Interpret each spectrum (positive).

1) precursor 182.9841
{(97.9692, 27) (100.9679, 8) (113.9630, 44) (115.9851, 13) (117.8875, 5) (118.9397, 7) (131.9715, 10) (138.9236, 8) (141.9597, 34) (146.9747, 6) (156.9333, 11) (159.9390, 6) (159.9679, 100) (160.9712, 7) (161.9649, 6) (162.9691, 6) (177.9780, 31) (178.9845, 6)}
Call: Reads as inorganic or metal-containing ion. Estimated probability 0.80. tR 40 s.

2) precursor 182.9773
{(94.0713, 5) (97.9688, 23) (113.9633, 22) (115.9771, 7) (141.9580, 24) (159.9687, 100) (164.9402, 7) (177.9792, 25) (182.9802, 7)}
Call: Reads as inorganic or metal-containing ion. Estimated probability 0.80. tR 62 s.

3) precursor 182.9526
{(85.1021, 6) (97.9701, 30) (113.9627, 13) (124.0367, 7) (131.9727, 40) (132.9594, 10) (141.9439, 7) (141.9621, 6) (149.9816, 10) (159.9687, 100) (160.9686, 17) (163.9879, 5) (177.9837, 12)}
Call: Reads as inorganic or metal-containing ion. Estimated probability 0.80. tR 66 s.

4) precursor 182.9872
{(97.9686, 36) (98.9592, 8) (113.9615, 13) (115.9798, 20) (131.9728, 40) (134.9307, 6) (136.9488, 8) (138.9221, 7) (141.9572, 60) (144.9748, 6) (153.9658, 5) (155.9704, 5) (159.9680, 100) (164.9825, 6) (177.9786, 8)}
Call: Reads as inorganic or metal-containing ion. Estimated probability 0.80. tR 83 s.

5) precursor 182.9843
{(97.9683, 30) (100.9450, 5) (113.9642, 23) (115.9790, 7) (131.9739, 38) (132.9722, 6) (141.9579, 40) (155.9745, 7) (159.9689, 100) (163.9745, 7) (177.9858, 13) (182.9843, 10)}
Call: Reads as inorganic or metal-containing ion. Estimated probability 0.80. tR 91 s.

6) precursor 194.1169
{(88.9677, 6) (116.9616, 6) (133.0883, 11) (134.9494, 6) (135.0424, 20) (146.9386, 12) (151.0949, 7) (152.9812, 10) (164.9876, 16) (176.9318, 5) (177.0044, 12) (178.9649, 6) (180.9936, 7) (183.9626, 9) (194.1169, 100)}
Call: Best ion formula, uncertain: C11H16NO2+. A better scan would help confirm this. tR 102 s.

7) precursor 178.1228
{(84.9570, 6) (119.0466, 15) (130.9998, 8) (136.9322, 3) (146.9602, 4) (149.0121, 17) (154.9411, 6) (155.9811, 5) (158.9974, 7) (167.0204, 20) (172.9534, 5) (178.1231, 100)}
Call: Ion formula C11H16NO+; adduct and structure open. A better scan would help confirm this. tR 110 s.

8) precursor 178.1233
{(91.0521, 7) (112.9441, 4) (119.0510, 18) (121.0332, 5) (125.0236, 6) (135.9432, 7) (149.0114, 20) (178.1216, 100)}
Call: Ion formula C11H16NO+; adduct and structure open. A better scan would help confirm this. tR 134 s.

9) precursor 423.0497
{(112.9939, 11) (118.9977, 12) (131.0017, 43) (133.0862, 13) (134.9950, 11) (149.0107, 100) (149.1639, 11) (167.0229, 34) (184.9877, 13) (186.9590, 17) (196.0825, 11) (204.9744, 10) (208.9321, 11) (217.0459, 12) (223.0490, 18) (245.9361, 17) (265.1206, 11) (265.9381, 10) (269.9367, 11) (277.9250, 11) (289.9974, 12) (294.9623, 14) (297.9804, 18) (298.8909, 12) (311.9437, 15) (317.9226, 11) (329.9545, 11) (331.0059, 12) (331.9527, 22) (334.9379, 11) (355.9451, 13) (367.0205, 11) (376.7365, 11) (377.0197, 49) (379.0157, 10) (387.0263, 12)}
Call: Precursor loses 2 H2O to 387.0263. Fragments with one fitting formula: 133.0862 C6H13O3+. No confident formula. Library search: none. tR 198 s.

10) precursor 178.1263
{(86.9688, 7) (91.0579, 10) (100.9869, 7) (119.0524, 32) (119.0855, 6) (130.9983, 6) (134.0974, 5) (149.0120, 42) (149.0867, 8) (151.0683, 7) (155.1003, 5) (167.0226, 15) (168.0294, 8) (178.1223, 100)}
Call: Precursor loses C3H9N to 119.0524. No confident formula. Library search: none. tR 204 s.

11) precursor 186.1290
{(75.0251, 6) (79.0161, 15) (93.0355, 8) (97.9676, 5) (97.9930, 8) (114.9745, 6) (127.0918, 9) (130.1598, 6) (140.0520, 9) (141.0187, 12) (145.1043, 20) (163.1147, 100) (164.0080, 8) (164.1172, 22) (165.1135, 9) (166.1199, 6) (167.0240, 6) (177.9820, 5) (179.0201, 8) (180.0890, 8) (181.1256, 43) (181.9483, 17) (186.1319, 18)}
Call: No confident formula. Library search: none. tR 233 s.

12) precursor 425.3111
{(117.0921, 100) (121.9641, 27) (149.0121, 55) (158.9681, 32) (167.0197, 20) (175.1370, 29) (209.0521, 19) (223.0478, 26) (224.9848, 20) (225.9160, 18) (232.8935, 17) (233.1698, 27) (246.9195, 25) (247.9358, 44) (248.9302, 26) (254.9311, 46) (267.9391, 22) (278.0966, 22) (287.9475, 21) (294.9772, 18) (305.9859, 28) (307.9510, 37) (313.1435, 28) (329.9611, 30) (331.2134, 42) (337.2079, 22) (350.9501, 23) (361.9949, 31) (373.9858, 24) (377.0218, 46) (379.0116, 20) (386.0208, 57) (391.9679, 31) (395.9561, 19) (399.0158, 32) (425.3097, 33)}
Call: Best ion formula, uncertain: C21H45O8+. Much of the strong signal is not assigned to this ion. tR 245 s.

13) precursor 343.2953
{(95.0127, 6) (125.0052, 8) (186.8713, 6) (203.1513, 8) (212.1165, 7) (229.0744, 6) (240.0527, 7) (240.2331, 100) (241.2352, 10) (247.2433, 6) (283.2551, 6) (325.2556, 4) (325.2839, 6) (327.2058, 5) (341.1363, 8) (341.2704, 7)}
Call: Ion formula C19H39N2O3+; adduct and structure open. Class: Carboxylic acids and derivatives. A better scan would help confirm this. Estimated probability 0.94. tR 282 s.
Peak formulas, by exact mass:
325.2839 C19H37N2O2+ loss of H2O
240.2331 C15H30NO+
95.0127 C5H3O2+

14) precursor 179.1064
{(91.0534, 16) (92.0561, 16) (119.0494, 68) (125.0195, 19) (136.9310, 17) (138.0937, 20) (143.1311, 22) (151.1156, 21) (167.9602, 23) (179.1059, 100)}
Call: Ion C11H15O2+, likely [M+H]+ of C11H14O2; structure open. tR 286 s.

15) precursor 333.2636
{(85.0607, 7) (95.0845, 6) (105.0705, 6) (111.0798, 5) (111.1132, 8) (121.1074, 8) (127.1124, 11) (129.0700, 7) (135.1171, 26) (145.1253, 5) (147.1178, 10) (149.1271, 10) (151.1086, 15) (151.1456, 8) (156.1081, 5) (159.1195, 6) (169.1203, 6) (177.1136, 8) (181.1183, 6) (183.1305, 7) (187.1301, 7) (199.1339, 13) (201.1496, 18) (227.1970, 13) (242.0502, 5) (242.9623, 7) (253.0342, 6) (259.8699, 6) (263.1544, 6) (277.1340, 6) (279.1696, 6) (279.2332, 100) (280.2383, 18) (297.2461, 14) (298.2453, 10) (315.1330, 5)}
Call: Best ion formula, uncertain: C18H37O5+. A better scan would help confirm this. tR 287 s.

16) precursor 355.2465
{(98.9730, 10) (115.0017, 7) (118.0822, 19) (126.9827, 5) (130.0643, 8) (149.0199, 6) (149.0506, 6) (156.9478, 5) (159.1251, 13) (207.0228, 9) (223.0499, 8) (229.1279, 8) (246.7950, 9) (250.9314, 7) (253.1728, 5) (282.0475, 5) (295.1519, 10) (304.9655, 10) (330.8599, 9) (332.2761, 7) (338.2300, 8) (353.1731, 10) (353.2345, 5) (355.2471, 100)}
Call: Best ion formula, uncertain: C18H36NaO5+. This ion alone may not settle the call. tR 289 s.

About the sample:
Mass spectrometer: maXis
Study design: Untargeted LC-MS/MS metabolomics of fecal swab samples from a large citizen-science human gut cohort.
Sample: run type: blank
Title: AmericanGut3K dataset
